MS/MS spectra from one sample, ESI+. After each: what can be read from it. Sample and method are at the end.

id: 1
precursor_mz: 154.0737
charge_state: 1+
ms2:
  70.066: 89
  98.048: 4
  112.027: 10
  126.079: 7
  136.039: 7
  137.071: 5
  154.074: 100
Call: Neutral losses: C3H6 to 112.027. By mass alone: 137.071 C7H9N2O+. Formula: undetermined. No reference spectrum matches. RT 113 s.

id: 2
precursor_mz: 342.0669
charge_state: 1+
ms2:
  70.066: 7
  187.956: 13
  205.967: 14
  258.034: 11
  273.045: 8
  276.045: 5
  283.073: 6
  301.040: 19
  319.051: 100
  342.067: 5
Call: Likely metal adduct ion. Confidence 0.69. RT 101 s.

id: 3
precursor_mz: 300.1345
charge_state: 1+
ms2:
  70.066: 67  # C4H8N+
  139.087: 39  # C7H11N2O+
  155.082: 40  # C7H11N2O2+
  157.076: 58  # C10H9N2+
  167.082: 31  # C8H11N2O2+
  175.087: 65  # C10H11N2O+
  185.071: 21  # C11H9N2O+
  254.129: 31  # C15H16N3O+
  282.124: 100  # C16H16N3O2+
  300.135: 42  # C16H18N3O3+ (precursor)
Call: [M+H]+ of C16H17N3O3; a weak lead is O=C1C2CC3(O)c4ccccc4NC3N2C(=O)C2CCCN12 or something close to it. Class: Indoles and derivatives. Confidence 0.53. RT 87 s.
Chance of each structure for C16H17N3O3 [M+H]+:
O=C1C2CC3(O)c4ccccc4NC3N2C(=O)C2CCCN12 0.53
none of these 0.47

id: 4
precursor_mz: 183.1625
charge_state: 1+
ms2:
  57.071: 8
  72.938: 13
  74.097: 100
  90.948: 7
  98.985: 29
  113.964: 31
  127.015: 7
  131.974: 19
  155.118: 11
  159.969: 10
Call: Formula: undetermined. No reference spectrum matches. RT 134 s.

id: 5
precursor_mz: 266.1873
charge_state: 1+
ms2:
  108.081: 15  # C7H10N+
  136.076: 12  # C8H10NO+
  178.123: 29  # C11H16NO+
  193.170: 7  # C12H21N2+
  221.165: 100  # C13H21N2O+
  223.144: 5  # C12H19N2O2+
  249.160: 7  # C14H21N2O2+
  266.188: 7  # C14H24N3O2+ (precursor)
Call: Best ion formula, uncertain: C14H24N3O2+. Confidence 0.82. RT 66 s.

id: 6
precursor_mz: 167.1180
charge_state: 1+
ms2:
  70.066: 13  # C4H8N+
  84.960: 59
  97.076: 9  # C5H9N2+
  102.971: 9
  107.086: 11  # C8H11+
  139.087: 12  # C7H11N2O+
  139.123: 60  # C8H15N2+
  149.108: 9  # C9H13N2+
  152.095: 7  # C8H12N2O+•
  167.118: 100  # C9H15N2O+ (precursor)
Call: Best ion formula, uncertain: C9H15N2O+. Confidence 0.77. RT 126 s.

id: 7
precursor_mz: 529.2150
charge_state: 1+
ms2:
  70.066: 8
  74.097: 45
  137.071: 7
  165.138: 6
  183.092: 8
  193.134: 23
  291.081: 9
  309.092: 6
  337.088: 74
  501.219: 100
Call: By mass alone: 137.071 C7H9N2O+, 74.097 C4H12N+, 70.066 C4H8N+. Formula: undetermined. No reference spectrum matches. RT 102 s.

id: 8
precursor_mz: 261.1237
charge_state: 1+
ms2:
  70.066: 97  # C4H8N+
  98.061: 25  # C5H8NO+
  107.050: 32  # C7H7O+
  120.081: 95  # C8H10N+
  136.076: 100  # C8H10NO+
  155.082: 19  # C7H11N2O2+
  187.123: 42  # C12H15N2+
  215.118: 55  # C13H15N2O+
  243.113: 17  # C14H15N2O2+
  261.124: 64  # C14H17N2O3+ (precursor)
Call: Likely cyclo(tyrosyl-prolyl), O=C1NC(Cc2ccc(O)cc2)C(=O)N2CCCC12 or a close isomer (C14H16N2O3, [M+H]+). Class: Carboxylic acids and derivatives. Confidence 0.88. RT 92 s.
Chance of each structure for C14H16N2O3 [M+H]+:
cyclo(tyrosyl-prolyl), O=C1NC(Cc2ccc(O)cc2)C(=O)N2CCCC12 0.88
none of these 0.12

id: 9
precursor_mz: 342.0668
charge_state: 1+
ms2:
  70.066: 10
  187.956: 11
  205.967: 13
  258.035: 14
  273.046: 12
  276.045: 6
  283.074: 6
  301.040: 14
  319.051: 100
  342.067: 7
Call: Likely metal adduct ion. Confidence 0.69. RT 96 s.

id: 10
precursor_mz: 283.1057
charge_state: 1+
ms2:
  62.021: 4
  89.060: 16
  120.081: 81  # C8H10N+
  136.076: 27  # C8H10NO+
  192.064: 6  # C8H11NNaO3+
  235.776: 4
  238.098: 5
  265.106: 7
  268.979: 14
  283.104: 100  # C14H16N2NaO3+ (precursor)
Call: Likely cyclo(tyrosyl-prolyl), O=C1NC(Cc2ccc(O)cc2)C(=O)N2CCCC12 or a close isomer (C14H16N2O3, [M+Na]+). Class: Carboxylic acids and derivatives. Another ion of the same compound would help confirm this. Confidence 0.73. RT 68 s.

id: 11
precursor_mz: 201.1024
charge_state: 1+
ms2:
  66.035: 5  # C4H4N+
  86.097: 9
  88.113: 2
  118.066: 4  # C8H8N+
  125.071: 16  # C6H9N2O+
  155.975: 3
  158.084: 4  # C10H10N2+•
  177.957: 2
  184.076: 1  # C12H10NO+
  201.103: 100  # C12H13N2O+ (precursor)
Call: Ion C12H13N2O+, likely [M+H]+ of C12H12N2O; structure open. Confidence 0.74. RT 129 s.

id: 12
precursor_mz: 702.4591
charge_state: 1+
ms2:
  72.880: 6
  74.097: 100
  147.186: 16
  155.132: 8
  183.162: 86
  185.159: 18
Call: By mass alone: 74.097 C4H12N+. Formula candidates: C40H64NO9+ 0.10. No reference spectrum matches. RT 122 s.

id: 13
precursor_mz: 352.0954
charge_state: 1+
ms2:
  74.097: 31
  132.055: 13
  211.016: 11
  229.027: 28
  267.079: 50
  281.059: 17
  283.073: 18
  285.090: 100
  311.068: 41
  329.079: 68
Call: Probably not a sample metabolite as such: iron adduct ion, FeC14H22N3O4+. Confidence 0.89. RT 89 s.

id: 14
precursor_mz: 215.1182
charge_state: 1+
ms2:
  70.066: 99  # C4H8N+
  91.055: 17  # C7H7+
  118.065: 14  # C8H8N+
  137.071: 6  # C7H9N2O+
  146.060: 7  # C9H8NO+
  160.112: 7  # C11H14N+
  170.096: 8  # C12H12N+
  187.123: 32  # C12H15N2+
  197.071: 7
  215.118: 100  # C13H15N2O+ (precursor)
Call: Ion C13H15N2O+, likely [M+H]+ of C13H14N2O; structure open. Confidence 0.76. RT 95 s.
Chance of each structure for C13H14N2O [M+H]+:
C#Cc1ccccc1NC(=O)C1CCCN1 (in silico) 0.09
O=C1NC(=Cc2ccccc2)N2CCCC12 (in silico) 0.04
none of these 0.87

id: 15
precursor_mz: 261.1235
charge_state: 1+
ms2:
  70.066: 94  # C4H8N+
  98.061: 28  # C5H8NO+
  107.050: 31  # C7H7O+
  120.081: 24  # C8H10N+
  136.076: 100  # C8H10NO+
  155.082: 18  # C7H11N2O2+
  183.092: 24  # C12H11N2+
  225.102: 34  # C14H13N2O+
  243.113: 25  # C14H15N2O2+
  261.124: 64  # C14H17N2O3+ (precursor)
Call: Likely cyclo(tyrosyl-prolyl), O=C1NC(Cc2ccc(O)cc2)C(=O)N2CCCC12 or a close isomer (C14H16N2O3, [M+H]+). A better scan would help confirm this. Confidence 0.85. RT 118 s.
Chance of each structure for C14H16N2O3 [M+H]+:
cyclo(tyrosyl-prolyl), O=C1NC(Cc2ccc(O)cc2)C(=O)N2CCCC12 0.23
cyclo(-L-Phe-D-6-Hyp), O=C1C(Cc2ccccc2)N=C(O)C2(O)CCCN12 0.03
none of these 0.74

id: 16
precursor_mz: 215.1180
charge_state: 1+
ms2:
  70.066: 98  # C4H8N+
  91.055: 19  # C7H7+
  118.065: 14  # C8H8N+
  160.112: 8  # C11H14N+
  167.082: 14
  169.134: 8
  170.097: 8  # C12H12N+
  187.123: 41  # C12H15N2+
  197.128: 10
  215.118: 100  # C13H15N2O+ (precursor)
Call: Ion C13H15N2O+, likely [M+H]+ of C13H14N2O; structure open. Confidence 0.74. RT 103 s.
Chance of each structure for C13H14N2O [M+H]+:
C#Cc1ccccc1NC(=O)C1CCCN1 (in silico) 0.09
O=C1NC(=Cc2ccccc2)N2CCCC12 (in silico) 0.04
none of these 0.87

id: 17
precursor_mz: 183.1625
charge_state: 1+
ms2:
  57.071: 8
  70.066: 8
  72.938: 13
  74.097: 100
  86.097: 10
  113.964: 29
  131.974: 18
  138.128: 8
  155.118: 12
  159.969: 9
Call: By mass alone: 138.128 C9H16N+, 86.097 C5H12N+. Formula: undetermined. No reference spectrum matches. RT 123 s.

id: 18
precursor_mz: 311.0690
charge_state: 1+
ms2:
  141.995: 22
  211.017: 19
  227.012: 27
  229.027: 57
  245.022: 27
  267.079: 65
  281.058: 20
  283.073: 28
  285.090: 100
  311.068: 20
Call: Probably not a sample metabolite as such: iron adduct ion, FeC12H19N2O4+. Confidence 0.78. RT 91 s.

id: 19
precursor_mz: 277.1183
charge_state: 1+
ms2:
  70.066: 33  # C4H8N+
  84.045: 23  # C4H6NO+
  120.081: 100  # C8H10N+
  123.044: 36  # C7H7O2+
  152.071: 38  # C8H10NO2+
  199.087: 24  # C12H11N2O+
  231.112: 38  # C13H15N2O2+
  241.097: 22  # C14H13N2O2+
  259.108: 71  # C14H15N2O3+
  277.119: 57  # C14H17N2O4+ (precursor)
Call: [M+H]+ of C14H16N2O4; a weak lead is JS-3, O=C1NC(Cc2ccc(O)c(O)c2)C(=O)N2CCCC12 or something close to it. Class: Carboxylic acids and derivatives. Confidence 0.51. RT 76 s.
Chance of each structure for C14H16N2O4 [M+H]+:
JS-3, O=C1NC(Cc2ccc(O)c(O)c2)C(=O)N2CCCC12 0.29
none of these 0.71

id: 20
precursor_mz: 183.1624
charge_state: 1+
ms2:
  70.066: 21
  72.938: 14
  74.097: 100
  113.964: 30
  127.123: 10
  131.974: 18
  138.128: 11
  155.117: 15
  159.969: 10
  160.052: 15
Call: By mass alone: 138.128 C9H16N+, 127.123 C7H15N2+. Formula: undetermined. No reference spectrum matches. RT 118 s.

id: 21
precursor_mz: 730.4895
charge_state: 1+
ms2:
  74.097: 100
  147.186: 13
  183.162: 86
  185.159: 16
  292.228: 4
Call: Formula candidates: C42H68NO9+ 0.54. The first would be C42H67NO9 as [M+H]+. Assuming C42H68NO9+: fragment formulas: 292.228 C18H30NO2+, 74.097 C4H12N+. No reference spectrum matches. RT 125 s.

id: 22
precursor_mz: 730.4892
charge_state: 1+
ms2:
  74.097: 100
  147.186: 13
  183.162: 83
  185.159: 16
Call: By mass alone: 74.097 C4H12N+. Formula candidates: C42H68NO9+ 0.65. The first would be C42H67NO9 as [M+H]+. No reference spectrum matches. RT 113 s.

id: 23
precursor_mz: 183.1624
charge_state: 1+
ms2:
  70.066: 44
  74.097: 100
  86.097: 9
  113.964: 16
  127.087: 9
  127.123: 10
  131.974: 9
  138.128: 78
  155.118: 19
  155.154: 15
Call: By mass alone: 155.154 C9H19N2+, 138.128 C9H16N+, 127.123 C7H15N2+, 86.097 C5H12N+. Formula: undetermined. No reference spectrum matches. RT 95 s.

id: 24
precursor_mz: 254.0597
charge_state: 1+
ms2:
  93.058: 14  # C6H7N+•
  99.056: 14  # C4H7N2O+
  108.045: 40  # C6H6NO+
  147.079: 10  # C8H9N3+•
  156.012: 77  # C6H6NO2S+
  160.087: 11  # C9H10N3+
  217.250: 14
  236.081: 9
  237.126: 100
  254.061: 20  # C10H12N3O3S+ (precursor)
Call: Ion C10H12N3O3S+, likely [M+H]+ of C10H11N3O3S; structure open. Class: Benzene and substituted derivatives. Confidence 1.00. RT 133 s.

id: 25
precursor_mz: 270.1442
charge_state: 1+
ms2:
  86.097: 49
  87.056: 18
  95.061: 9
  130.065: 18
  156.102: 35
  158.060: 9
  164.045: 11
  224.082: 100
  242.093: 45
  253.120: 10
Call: By mass alone: 156.102 C8H14NO2+, 95.061 C5H7N2+, 87.056 C3H7N2O+, 86.097 C5H12N+. Commonly read as 86.097 (leucine or isoleucine immonium), though other structures fit. Formula: undetermined. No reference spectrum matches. RT 105 s.

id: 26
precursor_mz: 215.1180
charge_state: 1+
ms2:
  105.070: 15  # C8H9+
  136.035: 18
  144.044: 12  # C9H6NO+
  160.112: 17  # C11H14N+
  170.096: 17  # C12H12N+
  187.123: 100  # C12H15N2+
  188.034: 38
  197.071: 10
  198.092: 23  # C13H12NO+
  215.119: 80  # C13H15N2O+ (precursor)
Call: The ion is C13H15N2O+. A better scan would help confirm this. Confidence 0.97. RT 131 s.

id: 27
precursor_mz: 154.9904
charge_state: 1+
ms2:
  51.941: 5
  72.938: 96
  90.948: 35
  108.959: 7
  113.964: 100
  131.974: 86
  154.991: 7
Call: Likely inorganic or metal-containing ion. Confidence 0.80. RT 133 s.

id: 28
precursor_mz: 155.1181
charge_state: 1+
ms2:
  69.071: 77  # C5H9+
  72.938: 78
  86.097: 24  # C5H12N+
  87.056: 57  # C3H7N2O+
  90.948: 29
  99.056: 94  # C4H7N2O+
  113.964: 81
  127.123: 36  # C7H15N2+
  131.974: 73
  155.118: 100  # C8H15N2O+ (precursor)
Call: Ion C8H15N2O+, likely [M+H]+ of C8H14N2O; structure open. Confidence 0.72. RT 82 s.

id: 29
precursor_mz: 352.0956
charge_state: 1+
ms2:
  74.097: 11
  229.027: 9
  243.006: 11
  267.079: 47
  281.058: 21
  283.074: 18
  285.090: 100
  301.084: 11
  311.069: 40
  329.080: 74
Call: Probably not a sample metabolite as such: iron adduct ion, FeC14H22N3O4+. Confidence 0.89. RT 94 s.

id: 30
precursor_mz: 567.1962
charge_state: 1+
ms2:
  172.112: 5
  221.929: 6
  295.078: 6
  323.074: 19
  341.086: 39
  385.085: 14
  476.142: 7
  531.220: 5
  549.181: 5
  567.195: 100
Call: Neutral losses: HCl to 531.220. Formula: undetermined. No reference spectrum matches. RT 107 s.

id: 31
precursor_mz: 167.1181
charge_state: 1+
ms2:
  70.066: 8  # C4H8N+
  83.061: 8  # C4H7N2+
  84.960: 6
  97.077: 11  # C5H9N2+
  111.056: 3  # C5H7N2O+
  138.079: 18  # C7H10N2O+•
  139.087: 7  # C7H11N2O+
  139.123: 9  # C8H15N2+
  152.094: 8  # C8H12N2O+•
  167.118: 100  # C9H15N2O+ (precursor)
Call: Tentatively CCC(C)c1nccnc1OC (C9H14N2O, [M+H]+). Class: Diazines. Confidence 0.69. RT 118 s.
Chance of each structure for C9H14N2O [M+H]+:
CCC(C)c1nccnc1OC 0.69
none of these 0.31

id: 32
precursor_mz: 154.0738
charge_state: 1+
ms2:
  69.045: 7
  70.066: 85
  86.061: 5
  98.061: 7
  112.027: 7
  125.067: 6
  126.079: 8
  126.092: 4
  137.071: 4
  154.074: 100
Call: By mass alone: 98.061 C5H8NO+, 86.061 C4H8NO+. Formula: undetermined. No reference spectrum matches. RT 101 s.

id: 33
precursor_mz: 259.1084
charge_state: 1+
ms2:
  86.061: 20  # C4H8NO+
  107.050: 16  # C7H7O+
  113.072: 15  # C5H9N2O+
  118.065: 20  # C8H8N+
  120.081: 29  # C8H10N+
  146.060: 100  # C9H8NO+
  213.102: 23  # C13H13N2O+
  231.112: 23
  241.097: 43  # C14H13N2O2+
  259.108: 23  # C14H15N2O3+ (precursor)
Call: Ion C14H15N2O3+, likely [M+H]+ of C14H14N2O3; structure open. Class: Carboxylic acids and derivatives. Confidence 0.79. RT 79 s.

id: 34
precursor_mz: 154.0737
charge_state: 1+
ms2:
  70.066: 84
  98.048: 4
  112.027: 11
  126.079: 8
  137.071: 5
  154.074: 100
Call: Neutral losses: C3H6 to 112.027. By mass alone: 137.071 C7H9N2O+. Formula: undetermined. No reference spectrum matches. RT 106 s.

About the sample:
Organism: Bacillus subtilis
Treatment: asulam
Project: ChemProp2-Xenobiotic Metabolism
Keywords: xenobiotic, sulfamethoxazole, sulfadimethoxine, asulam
